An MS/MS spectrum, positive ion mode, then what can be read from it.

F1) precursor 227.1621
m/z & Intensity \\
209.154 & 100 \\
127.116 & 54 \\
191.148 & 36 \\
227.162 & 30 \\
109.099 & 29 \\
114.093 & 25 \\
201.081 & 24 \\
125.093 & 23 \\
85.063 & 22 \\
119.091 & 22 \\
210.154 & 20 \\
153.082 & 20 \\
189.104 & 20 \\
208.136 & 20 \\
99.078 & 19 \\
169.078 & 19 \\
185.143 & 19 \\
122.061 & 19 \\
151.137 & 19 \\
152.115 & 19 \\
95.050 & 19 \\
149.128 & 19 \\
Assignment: The ion is C13H23O3+. This scan alone may not settle the call. Much of the strong signal is not assigned to this ion. RT = 2.9 min

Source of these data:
Organism: Homo sapiens
Acquired on: maXis
Sample metadata: extract: ethanol-water (1:1); material: skin swab, middle finger; method: C18 reverse phase, ESI positive, maXis Impact HD; clinical group: healthy
Title: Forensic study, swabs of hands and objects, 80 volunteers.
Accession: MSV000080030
